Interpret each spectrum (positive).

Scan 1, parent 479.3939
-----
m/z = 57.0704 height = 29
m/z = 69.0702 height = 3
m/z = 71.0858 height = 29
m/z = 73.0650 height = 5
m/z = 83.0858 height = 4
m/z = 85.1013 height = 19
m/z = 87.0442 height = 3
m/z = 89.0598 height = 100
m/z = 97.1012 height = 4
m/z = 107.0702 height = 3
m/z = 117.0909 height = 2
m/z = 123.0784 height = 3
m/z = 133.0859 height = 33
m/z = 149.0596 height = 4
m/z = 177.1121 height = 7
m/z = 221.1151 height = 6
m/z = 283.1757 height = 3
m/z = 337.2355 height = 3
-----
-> Tentatively 3,6,9,12,15,18-Hexaoxadotriacontan-1-ol, CCCCCCCCCCCCCCOCCOCCOCCOCCOCCOCCO or a related isomer (C26H54O7, [M+H]+). Class: Organooxygen compounds. RT 6.4 min.
Chance of each structure for C26H54O7 [M+H]+: 67% 3,6,9,12,15,18-Hexaoxadotriacontan-1-ol, CCCCCCCCCCCCCCOCCOCCOCCOCCOCCOCCO; 33% something else
Assigned peaks: 57.0704 C4H9+; 71.0858 C5H11+; 73.0650 C4H9O+; 85.1013 C6H13+

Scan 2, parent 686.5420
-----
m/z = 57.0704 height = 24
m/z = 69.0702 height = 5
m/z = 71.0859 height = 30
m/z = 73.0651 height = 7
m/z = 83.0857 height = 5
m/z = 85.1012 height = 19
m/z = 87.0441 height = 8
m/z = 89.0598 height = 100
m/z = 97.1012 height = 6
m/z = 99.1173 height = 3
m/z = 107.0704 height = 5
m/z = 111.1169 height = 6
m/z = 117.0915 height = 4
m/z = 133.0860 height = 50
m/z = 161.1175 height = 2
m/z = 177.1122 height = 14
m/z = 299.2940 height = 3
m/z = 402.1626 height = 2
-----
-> Tentatively CCCCCCCCCCCCCCCOCCOCCOCCOCCOCCOCCOCCOCCOCCOCCO or a related isomer (C35H72O11, [M+NH4]+). RT 6.6 min.
Chance of each structure for C35H72O11 [M+NH4]+: 40% CCCCCCCCCCCCCCCOCCOCCOCCOCCOCCOCCOCCOCCOCCOCCO; 60% something else
Assigned peaks: 57.0704 C4H9+; 69.0702 C5H9+; 71.0859 C5H11+; 73.0651 C4H9O+; 83.0857 C6H11+; 85.1012 C6H13+; 87.0441 C4H7O2+; 89.0598 C4H9O2+; 97.1012 C7H13+; 107.0704 C4H11O3+; 111.1169 C8H15+; 117.0915 C6H13O2+; 133.0860 C6H13O3+; 177.1122 C8H17O4+

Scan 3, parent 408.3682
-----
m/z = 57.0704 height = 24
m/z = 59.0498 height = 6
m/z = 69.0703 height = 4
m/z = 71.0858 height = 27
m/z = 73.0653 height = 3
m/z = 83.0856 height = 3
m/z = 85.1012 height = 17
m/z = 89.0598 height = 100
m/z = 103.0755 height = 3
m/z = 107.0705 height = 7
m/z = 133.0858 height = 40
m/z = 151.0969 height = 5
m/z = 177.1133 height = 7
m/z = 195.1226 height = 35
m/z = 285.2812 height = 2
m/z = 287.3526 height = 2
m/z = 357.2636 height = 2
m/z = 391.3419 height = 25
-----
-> Tentatively 2-[2-[2-(2-tetradecoxyethoxy)ethoxy]ethoxy]ethanol, CCCCCCCCCCCCCCOCCOCCOCCOCCO or a related isomer (C22H46O5, [M+NH4]+). RT 6.5 min.
Chance of each structure for C22H46O5 [M+NH4]+: 69% 2-[2-[2-(2-tetradecoxyethoxy)ethoxy]ethoxy]ethanol, CCCCCCCCCCCCCCOCCOCCOCCOCCO; 31% something else
Assigned peaks: 57.0704 C4H9+; 59.0498 C3H7O+; 71.0858 C5H11+; 85.1012 C6H13+; 107.0705 C4H11O3+; 151.0969 C6H15O4+; 195.1226 C8H19O5+; 391.3419 C22H47O5+ (NH3 lost)

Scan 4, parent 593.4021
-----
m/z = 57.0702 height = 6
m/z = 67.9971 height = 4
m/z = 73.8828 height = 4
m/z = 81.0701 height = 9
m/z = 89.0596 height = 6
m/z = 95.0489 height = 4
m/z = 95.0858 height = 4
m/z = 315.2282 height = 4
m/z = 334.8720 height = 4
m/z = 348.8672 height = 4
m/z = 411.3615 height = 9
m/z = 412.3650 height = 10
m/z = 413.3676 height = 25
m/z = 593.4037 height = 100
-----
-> Composition C32H58NaO8+; not identified further. This ion alone may not settle the call. RT 6.4 min.

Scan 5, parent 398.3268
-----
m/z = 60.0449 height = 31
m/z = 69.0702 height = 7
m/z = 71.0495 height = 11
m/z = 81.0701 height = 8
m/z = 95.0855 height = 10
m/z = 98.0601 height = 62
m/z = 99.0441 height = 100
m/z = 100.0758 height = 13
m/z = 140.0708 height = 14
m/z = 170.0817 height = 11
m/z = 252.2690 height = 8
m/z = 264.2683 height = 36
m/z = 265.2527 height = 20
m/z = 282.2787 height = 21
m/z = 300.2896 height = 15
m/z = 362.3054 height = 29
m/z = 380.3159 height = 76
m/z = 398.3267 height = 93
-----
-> Best ion formula, uncertain: C23H44NO4+. RT 6.2 min.
Assigned peaks: 60.0449 C2H6NO+; 69.0702 C5H9+; 71.0495 C4H7O+; 81.0701 C6H9+; 95.0855 C7H11+; 98.0601 C5H8NO+; 99.0441 C5H7O2+; 100.0758 C5H10NO+; 140.0708 C7H10NO2+; 170.0817 C8H12NO3+; 252.2690 C17H34N+; 264.2683 C18H34N+; 265.2527 C18H33O+; 282.2787 C18H36NO+; 300.2896 C18H38NO2+ (C5H6O2 lost); 362.3054 C23H40NO2+ (2 H2O lost); 380.3159 C23H42NO3+ (H2O lost); 398.3267 C23H44NO4+ (precursor)

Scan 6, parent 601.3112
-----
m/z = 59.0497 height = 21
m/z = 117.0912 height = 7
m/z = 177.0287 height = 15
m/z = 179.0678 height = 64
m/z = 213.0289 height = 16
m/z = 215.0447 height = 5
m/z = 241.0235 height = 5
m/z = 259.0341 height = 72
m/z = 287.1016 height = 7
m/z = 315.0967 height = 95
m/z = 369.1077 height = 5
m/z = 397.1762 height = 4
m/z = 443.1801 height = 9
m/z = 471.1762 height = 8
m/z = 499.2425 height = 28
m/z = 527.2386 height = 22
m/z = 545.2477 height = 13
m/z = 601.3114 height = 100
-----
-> C28H51NaO10P+; most likely C28H51O10P as [M+Na]+. No structure assigned. RT 6.5 min.
Assigned peaks: 59.0497 C3H7O+; 117.0912 C6H13O2+; 177.0287 C4H11NaO4P+; 179.0678 C8H12NaO3+; 213.0289 C7H11NaO4P+; 215.0447 C7H13NaO4P+; 241.0235 C8H11NaO5P+; 259.0341 C8H13NaO6P+; 287.1016 C11H21NaO5P+; 315.0967 C12H21NaO6P+; 369.1077 C15H23NaO7P+; 397.1762 C18H31NaO6P+; 443.1801 C19H33NaO8P+; 471.1762 C20H33NaO9P+; 499.2425 C23H41NaO8P+; 527.2386 C24H41NaO9P+ (C4H10O lost); 545.2477 C24H43NaO10P+ (C4H8 lost); 601.3114 C28H51NaO10P+ (precursor)

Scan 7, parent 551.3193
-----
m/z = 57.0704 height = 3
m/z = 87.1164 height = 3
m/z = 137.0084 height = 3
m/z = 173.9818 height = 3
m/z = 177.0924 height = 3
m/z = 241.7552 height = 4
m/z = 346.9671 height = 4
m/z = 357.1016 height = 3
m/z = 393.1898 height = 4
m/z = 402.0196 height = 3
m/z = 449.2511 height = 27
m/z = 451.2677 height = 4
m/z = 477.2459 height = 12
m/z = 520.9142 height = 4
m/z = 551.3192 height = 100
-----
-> C28H48NaO9+; most likely C28H48O9 as [M+Na]+. No structure assigned. This ion alone may not settle the call. RT 6.6 min.
Assigned peaks: 57.0704 C4H9+; 87.1164 C6H15+; 137.0084 C3H5O6+; 393.1898 C19H30NaO7+; 449.2511 C23H38NaO7+; 477.2459 C24H38NaO8+ (C4H10O lost); 551.3192 C28H48NaO9+ (precursor)

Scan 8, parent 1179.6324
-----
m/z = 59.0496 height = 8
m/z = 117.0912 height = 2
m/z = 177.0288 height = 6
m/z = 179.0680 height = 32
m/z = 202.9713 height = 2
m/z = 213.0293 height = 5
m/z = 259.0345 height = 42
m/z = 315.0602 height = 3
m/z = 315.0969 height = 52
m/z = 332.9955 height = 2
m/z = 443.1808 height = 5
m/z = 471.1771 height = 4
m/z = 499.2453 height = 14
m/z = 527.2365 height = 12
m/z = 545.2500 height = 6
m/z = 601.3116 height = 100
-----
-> C56H102NaO20P2+; most likely C28H51O10P as [2M+Na]+. No structure assigned. This ion alone may not settle the call. RT 6.5 min.
Assigned peaks: 59.0496 C3H7O+; 177.0288 C4H11NaO4P+; 179.0680 C8H12NaO3+; 213.0293 C7H11NaO4P+; 259.0345 C8H13NaO6P+; 315.0969 C12H21NaO6P+

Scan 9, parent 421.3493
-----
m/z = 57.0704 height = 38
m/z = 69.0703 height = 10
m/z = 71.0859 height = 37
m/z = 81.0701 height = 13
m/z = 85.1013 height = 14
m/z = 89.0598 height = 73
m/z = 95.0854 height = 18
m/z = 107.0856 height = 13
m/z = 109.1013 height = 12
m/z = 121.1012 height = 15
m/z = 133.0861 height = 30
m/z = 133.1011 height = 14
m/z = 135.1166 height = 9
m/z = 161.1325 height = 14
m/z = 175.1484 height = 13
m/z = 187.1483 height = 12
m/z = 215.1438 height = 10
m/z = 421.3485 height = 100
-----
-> Best ion formula, uncertain: C27H47O3+. The selected precursor is its M+2 isotope peak. RT 6.4 min.

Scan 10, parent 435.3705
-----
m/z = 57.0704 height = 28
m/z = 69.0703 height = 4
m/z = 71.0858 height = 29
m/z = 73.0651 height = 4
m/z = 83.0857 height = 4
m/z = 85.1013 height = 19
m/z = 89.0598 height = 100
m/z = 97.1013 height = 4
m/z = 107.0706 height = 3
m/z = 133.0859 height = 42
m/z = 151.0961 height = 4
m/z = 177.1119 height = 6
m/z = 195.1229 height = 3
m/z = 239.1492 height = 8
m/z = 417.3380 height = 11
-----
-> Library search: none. No formula scored well. Low-mass fragments fit 133.0859 C6H13O3+, 89.0598 C4H9O2+, 85.1013 C6H13+, 71.0858 C5H11+, 57.0704 C4H9+. Commonly read as 133.0859 (polyethylene glycol unit), 89.0598 (polyethylene glycol unit), though other structures fit. RT 6.5 min.

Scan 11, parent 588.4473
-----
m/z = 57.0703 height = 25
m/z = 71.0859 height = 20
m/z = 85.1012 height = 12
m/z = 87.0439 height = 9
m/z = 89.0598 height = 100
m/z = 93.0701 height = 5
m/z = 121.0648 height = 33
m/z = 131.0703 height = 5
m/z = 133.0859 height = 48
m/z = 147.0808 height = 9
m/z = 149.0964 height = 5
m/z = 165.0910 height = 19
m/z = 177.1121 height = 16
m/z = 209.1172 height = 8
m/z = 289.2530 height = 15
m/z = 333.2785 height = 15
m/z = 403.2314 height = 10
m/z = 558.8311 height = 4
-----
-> Tentatively CCCCCCCCCCCCc1ccc(OCCOCCOCCOCCOCCOCCOCCO)cc1 or a related isomer (C32H58O8, [M+NH4]+). RT 6.4 min.
Chance of each structure for C32H58O8 [M+NH4]+: 9% CCCCCCCCCCCCc1ccc(OCCOCCOCCOCCOCCOCCOCCO)cc1; 3% CCCCCCCCCCC(C)c1ccc(OCCOCCOCCOCCOCCOCCOCCO)cc1 (in silico); 88% something else
Assigned peaks: 57.0703 C4H9+; 71.0859 C5H11+; 85.1012 C6H13+; 87.0439 C4H7O2+; 93.0701 C7H9+; 121.0648 C8H9O+; 131.0703 C6H11O3+; 147.0808 C10H11O+; 149.0964 C10H13O+; 165.0910 C10H13O2+; 209.1172 C12H17O3+; 289.2530 C20H33O+

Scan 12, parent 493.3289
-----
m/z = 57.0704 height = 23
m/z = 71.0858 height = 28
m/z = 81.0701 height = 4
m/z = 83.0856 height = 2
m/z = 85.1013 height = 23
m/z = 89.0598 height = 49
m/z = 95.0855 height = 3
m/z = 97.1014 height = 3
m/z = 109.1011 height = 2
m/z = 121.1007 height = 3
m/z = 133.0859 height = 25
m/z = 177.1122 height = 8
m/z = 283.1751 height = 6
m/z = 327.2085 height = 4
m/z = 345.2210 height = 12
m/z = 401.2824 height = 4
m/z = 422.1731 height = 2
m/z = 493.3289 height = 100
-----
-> Best ion formula, uncertain: C30H46NaO4+. This ion alone may not settle the call. RT 6.3 min.
Assigned peaks: 57.0704 C4H9+; 71.0858 C5H11+; 81.0701 C6H9+; 83.0856 C6H11+; 85.1013 C6H13+; 95.0855 C7H11+; 97.1014 C7H13+; 109.1011 C8H13+; 121.1007 C9H13+; 401.2824 C27H38NaO+ (C3H8O3 lost); 493.3289 C30H46NaO4+ (precursor)

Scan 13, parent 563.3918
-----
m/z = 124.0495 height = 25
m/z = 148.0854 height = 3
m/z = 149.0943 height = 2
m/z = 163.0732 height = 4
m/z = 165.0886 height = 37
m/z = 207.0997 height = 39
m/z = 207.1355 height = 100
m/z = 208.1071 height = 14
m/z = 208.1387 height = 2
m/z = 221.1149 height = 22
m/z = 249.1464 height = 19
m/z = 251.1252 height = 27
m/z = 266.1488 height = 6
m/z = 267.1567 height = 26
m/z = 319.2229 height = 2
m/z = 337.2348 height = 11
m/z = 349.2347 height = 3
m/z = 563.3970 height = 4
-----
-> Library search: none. Formula candidates: C31H56NaO7+, score 0.14. RT 6.6 min.

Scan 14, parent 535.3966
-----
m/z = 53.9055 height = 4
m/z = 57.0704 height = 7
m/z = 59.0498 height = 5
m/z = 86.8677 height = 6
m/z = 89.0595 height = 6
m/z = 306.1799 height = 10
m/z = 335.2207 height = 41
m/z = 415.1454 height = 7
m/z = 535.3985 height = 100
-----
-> Best ion formula, uncertain: C30H56NaO6+. A better scan would help confirm this. RT 6.5 min.

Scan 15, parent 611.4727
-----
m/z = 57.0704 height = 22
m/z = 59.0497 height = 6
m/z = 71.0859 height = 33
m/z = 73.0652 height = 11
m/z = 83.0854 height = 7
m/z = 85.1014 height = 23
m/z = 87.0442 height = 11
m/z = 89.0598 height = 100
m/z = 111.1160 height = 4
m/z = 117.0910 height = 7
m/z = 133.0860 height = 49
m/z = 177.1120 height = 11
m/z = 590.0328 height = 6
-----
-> Tentatively CCCCCCCCCCCCCCOCCOCCOCCOCCOCCOCCOCCOCCOCCO or a related isomer (C32H66O10, [M+H]+). RT 6.4 min.
Chance of each structure for C32H66O10 [M+H]+: 56% CCCCCCCCCCCCCCOCCOCCOCCOCCOCCOCCOCCOCCOCCO; 44% something else
Assigned peaks: 57.0704 C4H9+; 59.0497 C3H7O+; 71.0859 C5H11+; 73.0652 C4H9O+; 83.0854 C6H11+; 85.1014 C6H13+; 87.0442 C4H7O2+; 89.0598 C4H9O2+; 111.1160 C8H15+; 117.0910 C6H13O2+; 133.0860 C6H13O3+; 177.1120 C8H17O4+

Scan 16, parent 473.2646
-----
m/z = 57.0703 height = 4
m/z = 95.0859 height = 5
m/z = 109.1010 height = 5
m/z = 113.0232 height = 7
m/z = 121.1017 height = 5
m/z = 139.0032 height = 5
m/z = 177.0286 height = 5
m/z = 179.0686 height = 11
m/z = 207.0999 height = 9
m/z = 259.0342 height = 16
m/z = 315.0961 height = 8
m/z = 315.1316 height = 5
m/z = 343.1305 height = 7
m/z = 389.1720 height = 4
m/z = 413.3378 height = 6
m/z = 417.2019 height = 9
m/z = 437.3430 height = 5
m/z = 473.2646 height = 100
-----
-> C22H43NaO7P+; most likely C22H43O7P as [M+Na]+. No structure assigned. RT 6.4 min.
Assigned peaks: 57.0703 C4H9+; 95.0859 C7H11+; 109.1010 C8H13+; 113.0232 C5H5O3+; 121.1017 C9H13+; 177.0286 C4H11NaO4P+; 179.0686 C8H12NaO3+; 207.0999 C10H16NaO3+; 259.0342 C8H13NaO6P+; 315.0961 C12H21NaO6P+; 417.2019 C18H35NaO7P+ (C4H8 lost); 473.2646 C22H43NaO7P+ (precursor)

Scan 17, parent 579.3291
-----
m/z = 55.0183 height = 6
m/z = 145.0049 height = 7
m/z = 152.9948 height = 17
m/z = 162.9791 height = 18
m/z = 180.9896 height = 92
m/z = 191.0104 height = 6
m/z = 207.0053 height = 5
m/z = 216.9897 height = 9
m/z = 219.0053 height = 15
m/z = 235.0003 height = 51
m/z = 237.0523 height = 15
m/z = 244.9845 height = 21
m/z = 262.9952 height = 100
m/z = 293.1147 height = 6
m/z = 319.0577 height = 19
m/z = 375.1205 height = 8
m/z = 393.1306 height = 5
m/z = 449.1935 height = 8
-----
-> Best ion formula, uncertain: C28H52O10P+. RT 6.5 min.
Assigned peaks: 55.0183 C3H3O+; 145.0049 C5H6O3P+; 152.9948 C3H6O5P+; 162.9791 C4H4O5P+; 180.9896 C4H6O6P+; 191.0104 C6H8O5P+; 207.0053 C6H8O6P+; 216.9897 C7H6O6P+; 219.0053 C7H8O6P+; 235.0003 C7H8O7P+; 237.0523 C8H14O6P+; 244.9845 C8H6O7P+; 262.9952 C8H8O8P+; 293.1147 C12H22O6P+; 393.1306 C16H26O9P+; 449.1935 C20H34O9P+

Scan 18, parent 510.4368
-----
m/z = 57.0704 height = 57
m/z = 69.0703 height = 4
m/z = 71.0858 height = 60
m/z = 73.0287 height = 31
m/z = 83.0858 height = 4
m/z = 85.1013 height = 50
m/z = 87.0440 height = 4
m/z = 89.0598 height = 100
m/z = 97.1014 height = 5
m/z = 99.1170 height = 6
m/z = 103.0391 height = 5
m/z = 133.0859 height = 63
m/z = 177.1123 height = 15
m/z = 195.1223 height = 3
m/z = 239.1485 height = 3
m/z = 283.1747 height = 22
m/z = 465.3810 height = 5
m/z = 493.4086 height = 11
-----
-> Tentatively CCCCCCCCCCCCCCCOCCOCCOCCOCCOCCOCCO or a related isomer (C27H56O7, [M+NH4]+). RT 6.2 min.
Chance of each structure for C27H56O7 [M+NH4]+: 64% CCCCCCCCCCCCCCCOCCOCCOCCOCCOCCOCCO; 36% something else
Assigned peaks: 57.0704 C4H9+; 69.0703 C5H9+; 71.0858 C5H11+; 73.0287 C3H5O2+; 85.1013 C6H13+; 87.0440 C4H7O2+; 97.1014 C7H13+; 99.1170 C7H15+; 103.0391 C4H7O3+; 283.1747 C12H27O7+; 493.4086 C27H57O7+ (NH3 lost)

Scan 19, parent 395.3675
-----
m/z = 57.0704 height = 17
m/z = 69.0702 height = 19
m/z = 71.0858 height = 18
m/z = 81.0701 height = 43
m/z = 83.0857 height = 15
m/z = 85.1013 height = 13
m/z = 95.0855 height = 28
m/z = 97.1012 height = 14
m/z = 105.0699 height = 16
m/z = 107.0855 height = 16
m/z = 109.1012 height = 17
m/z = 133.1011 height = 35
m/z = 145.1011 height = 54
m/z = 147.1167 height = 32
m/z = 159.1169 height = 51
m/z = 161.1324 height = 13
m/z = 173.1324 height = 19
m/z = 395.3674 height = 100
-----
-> C29H47+; most likely C29H50O2 as [M+H-2H2O]+. No structure assigned. RT 6.3 min.
Assigned peaks: 57.0704 C4H9+; 69.0702 C5H9+; 71.0858 C5H11+; 81.0701 C6H9+; 83.0857 C6H11+; 85.1013 C6H13+; 95.0855 C7H11+; 97.1012 C7H13+; 105.0699 C8H9+; 107.0855 C8H11+; 109.1012 C8H13+; 133.1011 C10H13+; 145.1011 C11H13+; 147.1167 C11H15+; 159.1169 C12H15+; 161.1324 C12H17+; 173.1324 C13H17+; 395.3674 C29H47+ (precursor)

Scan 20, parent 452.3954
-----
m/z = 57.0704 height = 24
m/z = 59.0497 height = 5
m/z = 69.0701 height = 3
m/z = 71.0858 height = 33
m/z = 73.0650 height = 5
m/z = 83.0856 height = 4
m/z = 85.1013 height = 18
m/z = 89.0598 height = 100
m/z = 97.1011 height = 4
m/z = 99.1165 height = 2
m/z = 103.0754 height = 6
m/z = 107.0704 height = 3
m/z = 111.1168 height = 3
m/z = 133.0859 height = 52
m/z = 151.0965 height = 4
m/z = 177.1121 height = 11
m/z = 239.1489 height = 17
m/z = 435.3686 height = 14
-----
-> Tentatively CCCCCCCCCCCCCCOCCOCCOCCOCCOCCO or a related isomer (C24H50O6, [M+NH4]+). RT 6.4 min.
Chance of each structure for C24H50O6 [M+NH4]+: 55% CCCCCCCCCCCCCCOCCOCCOCCOCCOCCO; 45% something else
Assigned peaks: 57.0704 C4H9+; 59.0497 C3H7O+; 71.0858 C5H11+; 73.0650 C4H9O+; 83.0856 C6H11+; 85.1013 C6H13+; 103.0754 C5H11O2+; 151.0965 C6H15O4+; 239.1489 C10H23O6+; 435.3686 C24H51O6+ (NH3 lost)

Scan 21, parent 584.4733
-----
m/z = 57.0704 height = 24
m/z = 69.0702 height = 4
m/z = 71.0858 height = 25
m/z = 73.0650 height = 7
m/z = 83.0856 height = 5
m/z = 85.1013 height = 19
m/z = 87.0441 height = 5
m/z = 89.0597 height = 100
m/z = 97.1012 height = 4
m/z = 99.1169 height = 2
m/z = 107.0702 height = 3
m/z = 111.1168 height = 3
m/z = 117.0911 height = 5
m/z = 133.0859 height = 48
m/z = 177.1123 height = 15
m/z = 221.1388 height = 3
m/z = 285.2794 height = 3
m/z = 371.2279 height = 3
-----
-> Tentatively CCCCCCCCCCCCCCOCCOCCOCCOCCOCCOCCOCCOCCO or a related isomer (C30H62O9, [M+NH4]+). RT 6.4 min.
Chance of each structure for C30H62O9 [M+NH4]+: 50% CCCCCCCCCCCCCCOCCOCCOCCOCCOCCOCCOCCOCCO; 50% something else
Assigned peaks: 57.0704 C4H9+; 71.0858 C5H11+; 73.0650 C4H9O+; 83.0856 C6H11+; 85.1013 C6H13+; 87.0441 C4H7O2+; 89.0597 C4H9O2+; 97.1012 C7H13+; 117.0911 C6H13O2+; 133.0859 C6H13O3+; 177.1123 C8H17O4+

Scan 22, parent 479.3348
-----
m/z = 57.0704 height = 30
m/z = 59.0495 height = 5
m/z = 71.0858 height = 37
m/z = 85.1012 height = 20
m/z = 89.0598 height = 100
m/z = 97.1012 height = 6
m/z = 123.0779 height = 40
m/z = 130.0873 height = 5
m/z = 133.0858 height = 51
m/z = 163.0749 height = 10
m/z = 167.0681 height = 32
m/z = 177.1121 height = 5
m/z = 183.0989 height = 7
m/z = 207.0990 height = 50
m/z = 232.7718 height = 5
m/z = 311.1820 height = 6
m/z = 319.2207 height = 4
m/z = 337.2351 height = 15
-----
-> C26H48NaO6+; most likely C26H48O6 as [M+Na]+. No structure assigned. A better scan would help confirm this. RT 6.4 min.
Assigned peaks: 57.0704 C4H9+; 59.0495 C3H7O+; 71.0858 C5H11+; 85.1012 C6H13+; 97.1012 C7H13+; 123.0779 C6H12NaO+; 163.0749 C10H11O2+; 167.0681 C7H12NaO3+; 183.0989 C8H16NaO3+; 207.0990 C10H16NaO3+; 311.1820 C15H28NaO5+; 337.2351 C18H34NaO4+

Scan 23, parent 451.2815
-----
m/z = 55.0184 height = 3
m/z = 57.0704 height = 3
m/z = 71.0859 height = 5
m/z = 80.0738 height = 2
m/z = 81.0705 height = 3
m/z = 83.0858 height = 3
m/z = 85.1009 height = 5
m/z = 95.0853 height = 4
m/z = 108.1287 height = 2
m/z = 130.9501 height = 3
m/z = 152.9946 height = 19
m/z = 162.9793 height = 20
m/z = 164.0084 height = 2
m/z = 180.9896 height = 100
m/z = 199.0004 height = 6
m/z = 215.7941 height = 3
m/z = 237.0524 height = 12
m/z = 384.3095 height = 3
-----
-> Best ion formula, uncertain: C22H44O7P+. RT 6.4 min.
Assigned peaks: 71.0859 C5H11+; 85.1009 C6H13+; 95.0853 C7H11+; 152.9946 C3H6O5P+; 162.9793 C4H4O5P+; 180.9896 C4H6O6P+; 199.0004 C4H8O7P+; 237.0524 C8H14O6P+

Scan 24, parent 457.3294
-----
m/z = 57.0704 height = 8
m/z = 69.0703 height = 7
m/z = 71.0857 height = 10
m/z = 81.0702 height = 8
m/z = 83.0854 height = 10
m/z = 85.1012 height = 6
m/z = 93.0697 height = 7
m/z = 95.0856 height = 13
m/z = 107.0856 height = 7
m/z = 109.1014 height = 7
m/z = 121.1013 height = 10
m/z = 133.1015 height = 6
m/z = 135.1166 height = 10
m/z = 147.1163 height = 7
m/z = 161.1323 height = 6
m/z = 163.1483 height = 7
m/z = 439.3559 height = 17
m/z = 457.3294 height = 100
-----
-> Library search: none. No formula scored well. Low-mass fragments fit 163.1483 C12H19+, 161.1323 C12H17+, 135.1166 C10H15+, 133.1015 C10H13+, 121.1013 C9H13+, 109.1014 C8H13+, 107.0856 C8H11+, 95.0856 C7H11+, 93.0697 C7H9+, 85.1012 C6H13+, 83.0854 C6H11+, 81.0702 C6H9+, 71.0857 C5H11+, 69.0703 C5H9+. RT 6.5 min.

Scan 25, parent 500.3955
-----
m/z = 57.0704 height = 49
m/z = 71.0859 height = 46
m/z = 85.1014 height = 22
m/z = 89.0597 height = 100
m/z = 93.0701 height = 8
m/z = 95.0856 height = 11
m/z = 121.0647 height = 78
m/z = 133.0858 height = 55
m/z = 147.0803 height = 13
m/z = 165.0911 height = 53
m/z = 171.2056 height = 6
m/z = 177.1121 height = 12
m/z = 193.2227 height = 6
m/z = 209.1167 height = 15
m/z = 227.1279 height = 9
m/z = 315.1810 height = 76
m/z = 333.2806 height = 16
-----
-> Tentatively CCCCCCCCCCCCc1ccc(OCCOCCOCCOCCOCCO)cc1 or a related isomer (C28H50O6, [M+NH4]+). RT 6.4 min.
Chance of each structure for C28H50O6 [M+NH4]+: 17% CCCCCCCCCCCCc1ccc(OCCOCCOCCOCCOCCO)cc1; 5% CCCCCCCCCC(C)(C)c1ccc(OCCOCCOCCOCCOCCO)cc1 (in silico); 78% something else
Assigned peaks: 57.0704 C4H9+; 71.0859 C5H11+; 85.1014 C6H13+; 93.0701 C7H9+; 95.0856 C7H11+; 121.0647 C8H9O+; 147.0803 C10H11O+; 165.0911 C10H13O2+; 209.1167 C12H17O3+; 227.1279 C12H19O4+; 315.1810 C16H27O6+

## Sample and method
Species: Homo sapiens
Mass spectrometer: Q Exactive
Material: skin swab
Method: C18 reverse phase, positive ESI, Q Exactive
Clinical group: Staphylococcus aureus device infection
Treatment: bacteriophage therapy with antibiotics
Time: day 1
Extract: ethanol-water (1:1)
Project: Bacteriophage
Tags: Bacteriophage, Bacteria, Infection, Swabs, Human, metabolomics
